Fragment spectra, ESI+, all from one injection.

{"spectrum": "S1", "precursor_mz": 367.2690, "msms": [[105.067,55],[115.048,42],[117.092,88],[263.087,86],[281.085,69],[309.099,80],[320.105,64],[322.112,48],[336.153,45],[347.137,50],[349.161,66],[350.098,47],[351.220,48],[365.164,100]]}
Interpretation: By mass alone: 117.092 C6H13O2+, 115.048 C4H7N2O2+. No confident formula. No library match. Retention 12.6 min.

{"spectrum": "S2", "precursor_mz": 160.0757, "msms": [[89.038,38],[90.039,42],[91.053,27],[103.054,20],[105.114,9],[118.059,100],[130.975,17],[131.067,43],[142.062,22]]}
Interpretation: The ion is C10H10NO+. Some main peaks are unassigned, so the spectrum may be mixed. Retention 12.6 min.

{"spectrum": "S3", "precursor_mz": 285.1125, "msms": [[97.016,4],[103.054,28,"C8H7+"],[104.047,4],[105.068,100,"C8H9+"],[106.079,13],[113.021,5],[130.062,4],[140.046,5],[248.125,4],[255.090,4],[266.141,5],[270.128,13],[271.057,4],[283.150,4]]}
Interpretation: [M+H]+ of C17H16O4; a weak lead is Caffeic acid phenethyl ester, O=C(C=Cc1ccc(O)c(O)c1)OCCc1ccccc1 or something close to it. Confidence 0.53. Retention 12.8 min.
Chance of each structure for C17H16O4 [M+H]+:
  Caffeic acid phenethyl ester, O=C(C=Cc1ccc(O)c(O)c1)OCCc1ccccc1: 0.25
  none of these: 0.75

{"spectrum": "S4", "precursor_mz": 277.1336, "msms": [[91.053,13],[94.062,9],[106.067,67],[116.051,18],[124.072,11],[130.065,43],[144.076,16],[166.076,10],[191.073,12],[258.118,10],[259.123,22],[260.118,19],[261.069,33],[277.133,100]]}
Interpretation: Precursor loses H2O to 259.123. By mass alone: 130.065 C9H8N+. Commonly read as 130.065 (indole methylene), though other structures fit. No confident formula. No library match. Retention 12.8 min.

{"spectrum": "S5", "precursor_mz": 295.1421, "msms": [[106.064,100,"C7H8N+"],[107.064,15],[115.055,33,"C9H7+"],[116.055,4],[130.063,11,"C9H8N+"],[142.067,15],[143.075,4],[148.073,3],[160.077,5],[259.116,3],[277.133,92,"C18H17N2O+"],[278.141,11],[279.143,7],[293.157,3]]}
Interpretation: Best ion formula, uncertain: C18H19N2O2+. Confidence 0.60. Retention 12.8 min.

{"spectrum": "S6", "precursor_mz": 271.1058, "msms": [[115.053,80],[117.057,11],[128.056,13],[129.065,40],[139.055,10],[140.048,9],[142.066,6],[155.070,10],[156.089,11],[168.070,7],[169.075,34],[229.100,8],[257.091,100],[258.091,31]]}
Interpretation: Formula candidates: C15H15N2O3+ (71% of fragment height). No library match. Retention 13.0 min.

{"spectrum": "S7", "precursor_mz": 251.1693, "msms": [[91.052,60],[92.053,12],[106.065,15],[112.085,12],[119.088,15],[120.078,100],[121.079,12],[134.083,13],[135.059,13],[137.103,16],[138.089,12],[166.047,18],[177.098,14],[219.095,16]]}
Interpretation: No confident formula. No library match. Retention 13.0 min.

{"spectrum": "S8", "precursor_mz": 662.3507, "msms": [[268.160,5,"C8H22N5O5+"],[271.120,4],[296.165,8],[314.172,28],[316.179,5],[322.101,5],[398.343,100],[399.341,22],[400.358,12],[461.253,18],[462.263,5],[644.340,9,"C31H46N7O8+"],[660.377,7],[662.357,9]]}
Interpretation: Best ion formula, uncertain: C31H48N7O9+. Confidence 0.69. Retention 13.0 min.
Chance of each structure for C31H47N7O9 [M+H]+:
  Padanamide A, COCC(=O)NC(C(=O)N1NCCCC1C(=O)NC(Cc1ccccc1)C(O)C(C)C(=O)NC1CCN(C(N)=O)C1=O)C(O)C(C)C: 0.44
  COCC(=O)NC(C(=O)C(C)C)C(O)N1NCCCC1C(=O)NC(Cc1ccccc1)C(O)C(C)C(=O)NC1CCN(C(N)=O)C1=O: 0.04
  none of these: 0.52

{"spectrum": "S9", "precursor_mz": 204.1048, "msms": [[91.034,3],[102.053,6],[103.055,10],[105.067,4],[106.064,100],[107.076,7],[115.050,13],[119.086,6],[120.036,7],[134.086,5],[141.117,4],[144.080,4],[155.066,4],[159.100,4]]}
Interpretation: By mass alone: 102.053 C4H8NO2+. Formula candidates: C9H18NO2S+ (41% of fragment height). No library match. Retention 13.1 min.

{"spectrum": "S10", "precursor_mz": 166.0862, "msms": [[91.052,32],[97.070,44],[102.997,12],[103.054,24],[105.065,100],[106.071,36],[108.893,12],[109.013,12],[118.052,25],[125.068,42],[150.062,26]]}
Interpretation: Best ion formula, uncertain: C9H12NO2+. Some main peaks are unassigned, so the spectrum may be mixed. Retention 13.3 min.

{"spectrum": "S11", "precursor_mz": 422.3611, "msms": [[95.080,3],[100.075,1,"C5H10NO+"],[105.068,6,"C8H9+"],[107.084,4,"C8H11+"],[119.091,2],[121.098,2],[270.137,2],[386.338,9,"C26H44NO+"],[387.341,5],[404.137,2],[404.350,26,"C26H46NO2+"],[405.351,10],[406.207,2],[422.362,100,"C26H48NO3+ (precursor)"]]}
Interpretation: Best ion formula, uncertain: C26H48NO3+. Confidence 0.74. Retention 13.4 min.

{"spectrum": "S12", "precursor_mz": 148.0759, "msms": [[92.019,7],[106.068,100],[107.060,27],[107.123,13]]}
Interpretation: Best ion formula, uncertain: C9H10NO+. Some main peaks are unassigned, so the spectrum may be mixed. Retention 13.4 min.

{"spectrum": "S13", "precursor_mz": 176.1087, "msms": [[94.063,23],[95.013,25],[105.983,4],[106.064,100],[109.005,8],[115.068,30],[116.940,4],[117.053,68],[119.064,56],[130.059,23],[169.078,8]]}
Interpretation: No confident formula. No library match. Retention 13.5 min.

{"spectrum": "S14", "precursor_mz": 289.1921, "msms": [[96.082,6,"C6H10N+"],[103.058,3],[105.071,5,"C8H9+"],[106.066,61,"C7H8N+"],[107.049,4,"C7H7O+"],[113.106,23,"C6H13N2+"],[116.064,4],[121.102,20,"C9H13+"],[148.076,3,"C9H10NO+"],[261.204,5],[270.117,3],[272.091,3],[273.101,8],[289.192,100,"C17H25N2O2+ (precursor)"]]}
Interpretation: Best ion formula, uncertain: C17H25N2O2+. Confidence 0.60. Retention 13.5 min.

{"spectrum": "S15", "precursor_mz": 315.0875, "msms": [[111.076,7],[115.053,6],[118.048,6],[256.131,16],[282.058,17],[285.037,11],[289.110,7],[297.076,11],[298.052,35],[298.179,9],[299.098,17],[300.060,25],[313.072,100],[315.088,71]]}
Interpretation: Best ion formula, uncertain: C17H15O6+. Retention 13.5 min.

{"spectrum": "S16", "precursor_mz": 817.5767, "msms": [[337.250,14,"C24H33O+"],[338.257,12],[355.267,100],[356.266,67],[357.165,5],[357.269,12],[373.273,85,"C24H37O3+"],[374.278,53],[375.283,6],[391.281,20,"C24H39O4+"],[392.287,17],[393.294,10,"C24H41O4+"],[427.249,5],[800.568,5]]}
Interpretation: Best ion formula, uncertain: C48H81O10+. Confidence 0.72. Retention 13.6 min.
Chance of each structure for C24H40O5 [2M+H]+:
  cholic acid, CC(CCC(=O)O)C1CCC2C3C(O)CC4CC(O)CCC4(C)C3CC(O)C12C: 0.30
  none of these: 0.70

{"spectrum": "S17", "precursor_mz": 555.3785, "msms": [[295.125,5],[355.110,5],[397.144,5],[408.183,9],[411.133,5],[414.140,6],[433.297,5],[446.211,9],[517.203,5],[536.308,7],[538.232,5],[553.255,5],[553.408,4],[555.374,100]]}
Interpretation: The ion is C31H52N2NaO5+. Another ion of the same compound would help confirm this. Retention 13.6 min.

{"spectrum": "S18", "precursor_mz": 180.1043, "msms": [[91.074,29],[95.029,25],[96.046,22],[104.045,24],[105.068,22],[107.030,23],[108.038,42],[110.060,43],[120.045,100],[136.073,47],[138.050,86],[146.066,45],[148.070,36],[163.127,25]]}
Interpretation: By mass alone: 91.074 C4H11O2+. No confident formula. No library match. Retention 13.7 min.

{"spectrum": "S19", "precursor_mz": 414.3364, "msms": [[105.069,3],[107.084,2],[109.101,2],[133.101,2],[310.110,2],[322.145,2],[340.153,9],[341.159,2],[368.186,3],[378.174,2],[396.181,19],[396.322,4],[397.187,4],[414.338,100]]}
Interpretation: Best ion formula, uncertain: C27H44NO2+. Retention 13.8 min.

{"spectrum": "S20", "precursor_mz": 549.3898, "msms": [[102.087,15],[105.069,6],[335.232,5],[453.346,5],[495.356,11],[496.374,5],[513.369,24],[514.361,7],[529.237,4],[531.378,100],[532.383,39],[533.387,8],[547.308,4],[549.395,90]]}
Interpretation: Precursor loses H2O to 531.378, 2 H2O to 513.369, 3 H2O to 495.356. Formula candidates: C31H53N2O6+ (71% of fragment height). Top candidate: [M+H]+ of C31H52N2O6. If C31H53N2O6+: fragments: 531.378 C31H51N2O5+, 513.369 C31H49N2O4+, 495.356 C31H47N2O3+, 453.346 C29H45N2O2+, 335.232 C19H31N2O3+, 105.069 C8H9+. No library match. Retention 13.8 min.

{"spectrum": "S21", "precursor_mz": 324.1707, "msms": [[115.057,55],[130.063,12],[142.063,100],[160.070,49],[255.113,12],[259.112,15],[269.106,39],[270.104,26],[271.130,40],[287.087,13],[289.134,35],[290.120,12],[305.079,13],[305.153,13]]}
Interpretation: Best ion formula, uncertain: C19H22N3O2+. Some main peaks are unassigned, so the spectrum may be mixed. Retention 13.9 min.

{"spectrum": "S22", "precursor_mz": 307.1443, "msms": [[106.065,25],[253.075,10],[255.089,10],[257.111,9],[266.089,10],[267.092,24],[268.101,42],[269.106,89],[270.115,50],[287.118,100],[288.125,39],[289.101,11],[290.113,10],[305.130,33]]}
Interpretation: Formula candidates: C19H19N2O2+ (69% of fragment height). Top candidate: [M+H]+ of C19H18N2O2. If C19H19N2O2+: assigned ions: 290.113 C19H16NO2+, 255.089 C18H11N2+, 106.065 C7H8N+. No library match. Retention 13.9 min.

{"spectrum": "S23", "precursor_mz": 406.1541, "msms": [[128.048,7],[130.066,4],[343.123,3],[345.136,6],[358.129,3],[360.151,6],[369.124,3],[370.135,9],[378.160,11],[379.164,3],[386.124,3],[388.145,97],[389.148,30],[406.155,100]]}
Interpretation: Precursor loses CO to 378.160. Formula candidates: C26H20N3O2+ (87% of fragment height). Top candidate: [M+H]+ of C26H19N3O2. If C26H20N3O2+: peaks explained: 388.145 C26H18N3O+, 378.160 C25H20N3O+, 370.135 C26H16N3+, 360.151 C25H18N3+, 345.136 C25H17N2+, 130.066 C9H8N+, 128.048 C9H6N+. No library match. Retention 14.0 min.

{"spectrum": "S24", "precursor_mz": 341.2827, "msms": [[91.051,11],[104.066,4],[105.070,19,"C8H9+"],[106.065,6],[131.075,4],[135.112,4],[254.217,4],[257.042,5],[310.144,4],[313.035,4],[323.142,4],[323.274,48,"C24H35+"],[324.266,7],[341.281,100,"C24H37O+ (precursor)"]]}
Interpretation: Best ion formula, uncertain: C24H37O+. Another ion of the same compound would help confirm this. Confidence 0.89. Retention 14.0 min.

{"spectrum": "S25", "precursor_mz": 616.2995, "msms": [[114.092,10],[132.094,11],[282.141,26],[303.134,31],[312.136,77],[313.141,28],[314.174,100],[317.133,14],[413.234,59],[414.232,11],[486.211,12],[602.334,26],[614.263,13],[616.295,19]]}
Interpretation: By mass alone: 114.092 C6H12NO+. Formula candidates: C29H46NO13+ (87% of fragment height). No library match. Retention 14.0 min.

{"spectrum": "S26", "precursor_mz": 305.1283, "msms": [[106.065,62,"C7H8N+"],[107.072,5],[253.087,5],[254.085,10],[256.099,4],[257.106,11,"C18H13N2+"],[266.084,6],[267.092,27],[268.100,41],[269.107,98,"C19H13N2+"],[270.109,18],[287.118,100,"C19H15N2O+"],[288.130,20],[305.129,35,"C19H17N2O2+ (precursor)"]]}
Interpretation: Best ion formula, uncertain: C19H17N2O2+. Confidence 0.58. Retention 14.1 min.

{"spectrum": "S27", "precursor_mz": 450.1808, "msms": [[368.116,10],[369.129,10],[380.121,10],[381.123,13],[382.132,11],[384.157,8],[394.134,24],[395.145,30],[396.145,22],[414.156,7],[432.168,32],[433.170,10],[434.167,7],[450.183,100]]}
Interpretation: Precursor loses H2O to 432.168, 2 H2O to 414.156, 3 H2O to 396.145. No confident formula. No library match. Retention 14.1 min.

{"spectrum": "S28", "precursor_mz": 204.0672, "msms": [[89.034,16],[90.039,6],[91.051,4],[99.015,6],[100.020,9],[116.048,100,"C8H6N+"],[117.050,12],[126.031,4],[144.043,8,"C9H6NO+"],[162.055,14,"C9H8NO2+"]]}
Interpretation: Best ion formula, uncertain: C11H10NO3+. The call may need more than this one scan. Confidence 0.53. Retention 14.1 min.

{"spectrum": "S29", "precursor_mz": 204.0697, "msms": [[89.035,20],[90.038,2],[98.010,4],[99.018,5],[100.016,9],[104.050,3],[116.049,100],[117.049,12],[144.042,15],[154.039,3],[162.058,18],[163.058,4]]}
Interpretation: Precursor loses C2H2O to 162.058. Formula candidates: C8H14NO3S+ (53% of fragment height). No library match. Retention 14.2 min.

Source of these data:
Source: Bacillus tequilensis
Mass spectrometer: micrOTOF-Q II
Study design: Marine bacteria isolated from Brazilian waters were grown in A1 liquid medium and extracted with ethyl acetate. The design compares different isolates against a medium-only control.
Preparation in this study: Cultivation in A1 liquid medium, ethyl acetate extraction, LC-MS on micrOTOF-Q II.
Extract: ethyl acetate
Material: bacterial culture extract
Method: micrOTOF-Q II
Medium: A1 liquid medium
Strain: BRB-191
Study: Marine Bacteria from Sao / Brazil
